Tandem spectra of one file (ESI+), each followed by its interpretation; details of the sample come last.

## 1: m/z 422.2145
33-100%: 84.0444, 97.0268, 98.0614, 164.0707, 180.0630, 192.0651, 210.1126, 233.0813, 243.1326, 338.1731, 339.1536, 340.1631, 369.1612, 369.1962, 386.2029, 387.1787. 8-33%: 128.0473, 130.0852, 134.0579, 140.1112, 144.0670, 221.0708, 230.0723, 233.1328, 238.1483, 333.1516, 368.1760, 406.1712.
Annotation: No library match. No confident formula. Mass differences fit H2O + NH3 to 387.1787. By mass alone: 144.0670 C6H10NO3+, 84.0444 C4H6NO+. It comes off at 2.4 min.

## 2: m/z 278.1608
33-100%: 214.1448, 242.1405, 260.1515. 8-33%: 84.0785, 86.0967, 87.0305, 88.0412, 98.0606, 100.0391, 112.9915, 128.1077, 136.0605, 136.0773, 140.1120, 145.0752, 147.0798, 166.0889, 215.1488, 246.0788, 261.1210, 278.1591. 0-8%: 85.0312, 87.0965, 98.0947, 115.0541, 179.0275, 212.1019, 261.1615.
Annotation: Ion C12H24NO6+, likely [M+H]+ of C12H23NO6; structure open. This scan alone may not settle the call. Estimated probability 0.92. It comes off at 2.4 min.
Peak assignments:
86.0967 = C5H12N+
98.0606 = C5H8NO+
100.0391 = C4H6NO2+
115.0541 = C9H7+
128.1077 = C7H14NO+
136.0605 = C4H10NO4+
136.0773 = C8H10NO+
214.1448 = C11H20NO3+ (loss of CH2O2 + H2O)
242.1405 = C12H20NO4+ (loss of 2 H2O)
260.1515 = C12H22NO5+ (loss of H2O)
278.1591 = C12H24NO6+ precursor

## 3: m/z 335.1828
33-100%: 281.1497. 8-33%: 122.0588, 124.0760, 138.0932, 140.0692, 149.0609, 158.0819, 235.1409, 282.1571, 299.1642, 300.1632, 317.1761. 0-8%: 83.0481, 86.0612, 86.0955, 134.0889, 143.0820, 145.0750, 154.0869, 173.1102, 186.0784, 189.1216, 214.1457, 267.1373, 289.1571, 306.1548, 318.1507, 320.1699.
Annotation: Tentative composition C14H27N2O7+. This scan alone may not settle the call. Estimated probability 0.67. It comes off at 2.4 min.
Peak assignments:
86.0612 = C4H8NO+
124.0760 = C7H10NO+
143.0820 = C6H11N2O2+
149.0609 = C9H9O2+
154.0869 = C8H12NO2+
158.0819 = C7H12NO3+
214.1457 = C11H20NO3+
281.1497 = C14H21N2O4+ (loss of 3 H2O)
282.1571 = C11H24NO7+ (loss of C3H3N)
306.1548 = C13H24NO7+ (loss of CH3N)

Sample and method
Sample origin: Homo sapiens
MS platform: maXis
Sample: extract: 90% ethanol; clinical group: rotavirus vaccine non-responder; cesarean delivery: No; treatment: antibiotic use: Never; material: stool
Title: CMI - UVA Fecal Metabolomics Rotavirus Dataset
